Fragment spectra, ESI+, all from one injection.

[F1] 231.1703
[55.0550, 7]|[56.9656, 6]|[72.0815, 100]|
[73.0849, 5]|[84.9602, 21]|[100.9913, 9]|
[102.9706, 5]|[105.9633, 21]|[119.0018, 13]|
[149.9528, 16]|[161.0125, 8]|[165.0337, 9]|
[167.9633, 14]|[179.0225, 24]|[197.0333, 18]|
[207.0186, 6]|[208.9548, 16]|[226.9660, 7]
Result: Likely formula C11H22N2O3 ([M+H]+, ion C11H23N2O3+). Much of the strong signal is not assigned to this ion. Elutes at 2.6 min.

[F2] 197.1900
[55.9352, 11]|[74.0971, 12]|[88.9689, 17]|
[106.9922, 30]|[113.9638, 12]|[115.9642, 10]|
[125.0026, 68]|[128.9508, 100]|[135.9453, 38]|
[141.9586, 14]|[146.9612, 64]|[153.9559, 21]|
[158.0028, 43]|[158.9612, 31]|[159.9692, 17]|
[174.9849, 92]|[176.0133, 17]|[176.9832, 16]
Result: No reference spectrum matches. No confident formula. Elutes at 2.7 min.

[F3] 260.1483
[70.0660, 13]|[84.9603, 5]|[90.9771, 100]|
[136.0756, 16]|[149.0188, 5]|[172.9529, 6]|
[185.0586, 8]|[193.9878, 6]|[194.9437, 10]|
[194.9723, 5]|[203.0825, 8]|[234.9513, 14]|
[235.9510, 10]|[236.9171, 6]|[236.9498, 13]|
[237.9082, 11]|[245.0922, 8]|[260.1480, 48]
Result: Ion formula C11H19N5NaO+; adduct and structure open. Another ion of the same compound would help confirm this. Much of the strong signal is not assigned to this ion. Elutes at 2.7 min.

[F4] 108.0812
[86.0070, 2]|[87.0046, 27]|[93.0578, 100] C6H7N+•|
[94.0610, 6]|[96.0098, 9]|[108.0811, 91] C7H10N+ (precursor)
Result: Likely N-Methylaniline, CNc1ccccc1 or a close isomer (C7H9N, [M+H]+). Class: Organonitrogen compounds. Elutes at 2.8 min.
Structure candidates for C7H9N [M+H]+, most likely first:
  N-Methylaniline, CNc1ccccc1 (0.23)
  not listed (0.77)

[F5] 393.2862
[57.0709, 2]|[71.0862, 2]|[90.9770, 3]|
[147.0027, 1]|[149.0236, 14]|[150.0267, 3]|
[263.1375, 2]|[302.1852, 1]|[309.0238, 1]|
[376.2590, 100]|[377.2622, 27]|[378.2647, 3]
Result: Best ion formula, uncertain: C21H37N4O3+. Elutes at 2.8 min.

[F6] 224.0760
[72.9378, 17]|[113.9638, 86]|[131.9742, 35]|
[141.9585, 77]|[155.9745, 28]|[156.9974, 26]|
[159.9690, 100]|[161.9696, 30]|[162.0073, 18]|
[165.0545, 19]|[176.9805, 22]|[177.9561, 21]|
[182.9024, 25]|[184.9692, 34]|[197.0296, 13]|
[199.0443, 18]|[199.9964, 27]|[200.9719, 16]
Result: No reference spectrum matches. No confident formula. Elutes at 2.8 min.

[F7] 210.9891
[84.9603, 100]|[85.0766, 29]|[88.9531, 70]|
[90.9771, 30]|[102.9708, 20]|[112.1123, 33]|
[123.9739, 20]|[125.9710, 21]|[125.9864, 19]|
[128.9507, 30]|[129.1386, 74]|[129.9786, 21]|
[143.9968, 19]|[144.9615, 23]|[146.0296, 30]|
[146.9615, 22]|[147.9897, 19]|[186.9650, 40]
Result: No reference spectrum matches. No confident formula. Elutes at 2.8 min.

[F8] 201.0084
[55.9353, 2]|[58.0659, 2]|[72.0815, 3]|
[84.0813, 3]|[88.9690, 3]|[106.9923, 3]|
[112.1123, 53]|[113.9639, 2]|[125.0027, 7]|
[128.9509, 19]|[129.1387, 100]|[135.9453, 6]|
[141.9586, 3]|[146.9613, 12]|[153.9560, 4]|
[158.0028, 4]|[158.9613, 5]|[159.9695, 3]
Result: Likely iron adduct ion: FeC6H11NO3+. Elutes at 2.8 min.

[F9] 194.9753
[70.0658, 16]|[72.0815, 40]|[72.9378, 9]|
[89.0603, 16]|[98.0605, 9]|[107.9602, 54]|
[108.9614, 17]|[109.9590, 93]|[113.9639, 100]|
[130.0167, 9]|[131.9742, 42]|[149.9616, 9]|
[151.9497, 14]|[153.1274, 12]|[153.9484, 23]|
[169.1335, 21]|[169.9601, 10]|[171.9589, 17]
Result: Likely inorganic or metal-containing ion. Elutes at 2.8 min.

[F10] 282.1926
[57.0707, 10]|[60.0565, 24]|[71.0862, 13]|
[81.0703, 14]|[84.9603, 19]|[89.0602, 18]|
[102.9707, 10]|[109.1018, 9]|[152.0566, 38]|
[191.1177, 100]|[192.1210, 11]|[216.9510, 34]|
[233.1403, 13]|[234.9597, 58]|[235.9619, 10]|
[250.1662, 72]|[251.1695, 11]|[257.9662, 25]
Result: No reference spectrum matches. No confident formula. Precursor loses CH4O to 250.1662. Fragments with one fitting formula: 89.0602 C4H9O2+, 81.0703 C6H9+. Commonly read as 89.0602 (polyethylene glycol unit), though other structures fit. Elutes at 2.9 min.

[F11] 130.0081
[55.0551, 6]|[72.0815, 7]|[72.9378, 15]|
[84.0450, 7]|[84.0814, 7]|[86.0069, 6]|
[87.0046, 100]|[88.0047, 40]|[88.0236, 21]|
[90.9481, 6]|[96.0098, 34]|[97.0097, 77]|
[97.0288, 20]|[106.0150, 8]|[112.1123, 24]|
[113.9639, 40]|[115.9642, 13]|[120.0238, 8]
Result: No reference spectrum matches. No confident formula. Fragments with one fitting formula: 97.0288 C5H5O2+. Elutes at 2.9 min.

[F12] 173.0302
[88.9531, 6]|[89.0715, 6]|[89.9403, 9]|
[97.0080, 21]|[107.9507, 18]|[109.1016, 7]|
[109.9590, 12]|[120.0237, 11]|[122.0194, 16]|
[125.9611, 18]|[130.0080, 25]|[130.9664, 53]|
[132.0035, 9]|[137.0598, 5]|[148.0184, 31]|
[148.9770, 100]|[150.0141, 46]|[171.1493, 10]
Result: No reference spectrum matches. No confident formula. Elutes at 3.0 min.

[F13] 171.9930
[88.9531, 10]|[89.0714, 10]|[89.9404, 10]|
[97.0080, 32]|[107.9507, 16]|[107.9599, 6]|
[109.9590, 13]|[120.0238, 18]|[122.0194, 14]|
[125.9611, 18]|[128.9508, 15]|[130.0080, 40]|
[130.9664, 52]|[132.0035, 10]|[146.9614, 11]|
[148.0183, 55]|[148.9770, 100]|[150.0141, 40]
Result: Likely iron adduct ion: FeC4H8N2O2+. Elutes at 3.0 min.

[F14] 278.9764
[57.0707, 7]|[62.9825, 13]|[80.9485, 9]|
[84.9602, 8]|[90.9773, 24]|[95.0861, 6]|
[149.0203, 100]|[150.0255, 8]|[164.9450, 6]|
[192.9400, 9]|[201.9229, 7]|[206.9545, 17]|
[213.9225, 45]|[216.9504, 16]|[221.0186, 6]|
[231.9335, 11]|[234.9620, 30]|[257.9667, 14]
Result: Likely inorganic or metal-containing ion. Elutes at 3.0 min.

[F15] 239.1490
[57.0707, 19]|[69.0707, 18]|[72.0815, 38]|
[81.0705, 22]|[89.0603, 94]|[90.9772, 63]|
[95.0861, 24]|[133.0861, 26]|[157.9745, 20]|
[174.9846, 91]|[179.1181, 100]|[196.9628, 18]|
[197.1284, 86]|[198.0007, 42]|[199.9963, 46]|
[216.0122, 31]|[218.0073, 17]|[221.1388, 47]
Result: Best ion formula, uncertain: C10H23O6+. Much of the strong signal is not assigned to this ion. Elutes at 3.0 min.

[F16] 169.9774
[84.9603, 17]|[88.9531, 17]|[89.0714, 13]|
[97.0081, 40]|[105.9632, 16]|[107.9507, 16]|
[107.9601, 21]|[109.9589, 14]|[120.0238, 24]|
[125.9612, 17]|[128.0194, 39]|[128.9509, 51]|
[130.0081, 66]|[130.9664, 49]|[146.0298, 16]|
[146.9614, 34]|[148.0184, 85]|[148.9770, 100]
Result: Likely iron adduct ion: FeC4H6N2O2+. Elutes at 3.0 min.

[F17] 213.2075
[84.9604, 16]|[85.0766, 50] C4H9N2+|[88.9532, 29]|
[95.0862, 13] C7H11+|[105.0036, 26]|[112.1124, 61] C7H14N+|
[127.9695, 10]|[129.1387, 100] C7H17N2+|[130.1421, 9]|
[132.9025, 24]|[149.9407, 13]|[149.9607, 17]|
[155.0453, 10]|[167.9719, 9]|[172.9775, 23]|
[173.0296, 22]|[191.0394, 27]|[213.2071, 36] C11H25N4+ (precursor)
Result: Best ion formula, uncertain: C11H25N4+. Elutes at 3.1 min.

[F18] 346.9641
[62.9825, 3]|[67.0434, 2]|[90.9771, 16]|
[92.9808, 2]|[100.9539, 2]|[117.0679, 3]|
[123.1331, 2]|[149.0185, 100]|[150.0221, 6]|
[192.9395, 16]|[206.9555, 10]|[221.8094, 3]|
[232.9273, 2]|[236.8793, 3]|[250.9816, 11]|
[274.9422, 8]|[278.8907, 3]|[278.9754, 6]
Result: Likely inorganic or metal-containing ion. Elutes at 3.1 min.

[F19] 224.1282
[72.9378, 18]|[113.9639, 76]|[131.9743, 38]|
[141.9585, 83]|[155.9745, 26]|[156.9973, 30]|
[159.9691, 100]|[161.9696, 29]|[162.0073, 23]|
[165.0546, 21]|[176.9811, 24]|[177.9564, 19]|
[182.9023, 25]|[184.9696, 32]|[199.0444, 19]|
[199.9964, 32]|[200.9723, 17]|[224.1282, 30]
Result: Best ion formula, uncertain: C12H18NO3+. This spectrum alone may not be enough to confirm it. Much of the strong signal is not assigned to this ion. Elutes at 3.1 min.

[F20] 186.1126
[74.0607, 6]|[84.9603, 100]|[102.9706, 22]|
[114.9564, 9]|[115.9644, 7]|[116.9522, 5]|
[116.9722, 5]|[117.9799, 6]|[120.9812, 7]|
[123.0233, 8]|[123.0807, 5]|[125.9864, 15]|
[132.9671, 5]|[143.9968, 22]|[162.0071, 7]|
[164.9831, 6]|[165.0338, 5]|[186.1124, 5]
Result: Best ion formula, uncertain: C9H16NO3+. Much of the strong signal is not assigned to this ion. Elutes at 3.1 min.

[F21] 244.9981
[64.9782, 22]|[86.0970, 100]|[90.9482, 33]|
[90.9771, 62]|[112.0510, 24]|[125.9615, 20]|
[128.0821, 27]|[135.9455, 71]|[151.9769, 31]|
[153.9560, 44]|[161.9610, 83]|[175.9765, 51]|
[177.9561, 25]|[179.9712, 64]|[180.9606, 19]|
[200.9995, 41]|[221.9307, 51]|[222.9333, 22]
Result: Likely inorganic or metal-containing ion. Elutes at 3.1 min.

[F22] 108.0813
[86.0070, 3]|[87.0046, 32]|[93.0578, 100] C6H7N+•|
[94.0610, 7]|[96.0097, 11]|[108.0811, 86] C7H10N+ (precursor)
Result: Likely N-Methylaniline, CNc1ccccc1 or a close isomer (C7H9N, [M+H]+). Class: Organonitrogen compounds. Elutes at 3.1 min.
Structure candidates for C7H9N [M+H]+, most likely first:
  N-Methylaniline, CNc1ccccc1 (0.23)
  not listed (0.77)

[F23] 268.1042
[57.0707, 12] C4H9+|[69.0706, 9] C5H9+|[81.0706, 11] C6H9+|
[90.9772, 23]|[95.0859, 14] C7H11+|[98.0605, 10] C5H8NO+|
[109.1016, 10]|[121.1015, 9]|[136.0617, 100] C5H6N5+|
[140.9250, 8]|[149.0185, 27]|[152.0565, 30] C5H6N5O+|
[222.0849, 19]|[233.1394, 38]|[236.0993, 14]|
[250.1658, 74]|[251.1699, 13]|[265.1277, 13]
Result: Best ion formula, uncertain: C10H14N5O4+. Elutes at 3.1 min.
Structure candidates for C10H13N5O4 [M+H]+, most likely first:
  2-(hydroxymethyl)-5-(2-imino-1H-purin-9-yl)oxolane-3,4-diol, N=c1nc2c(c[nH]1)ncn2C1OC(CO)C(O)C1O (0.12)
  Nc1nncc2c1ncn2C1OC(CO)C(O)C1O (0.03)
  not listed (0.85)

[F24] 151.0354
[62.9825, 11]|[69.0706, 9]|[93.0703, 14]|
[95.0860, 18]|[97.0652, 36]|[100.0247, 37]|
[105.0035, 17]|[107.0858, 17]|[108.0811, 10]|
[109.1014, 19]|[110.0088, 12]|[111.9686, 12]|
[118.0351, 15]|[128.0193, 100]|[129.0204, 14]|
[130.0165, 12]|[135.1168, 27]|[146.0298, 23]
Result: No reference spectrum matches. No confident formula. Elutes at 3.2 min.

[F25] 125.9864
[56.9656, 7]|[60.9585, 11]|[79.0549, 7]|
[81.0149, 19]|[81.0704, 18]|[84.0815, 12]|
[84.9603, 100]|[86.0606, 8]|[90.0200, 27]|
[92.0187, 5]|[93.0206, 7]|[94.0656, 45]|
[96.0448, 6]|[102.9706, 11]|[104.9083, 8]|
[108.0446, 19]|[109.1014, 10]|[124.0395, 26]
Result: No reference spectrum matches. No confident formula. Elutes at 3.2 min.

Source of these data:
Species: Streptomyces nojiriensis
Acquired on: Q Exactive HF
Study design: Test upload of LC-MS data from Streptomyces nojiriensis, strain JCM3382, with three runs that appear to be replicates.
Strain: JCM3382
Data set: Test upload 20210730 test Data set
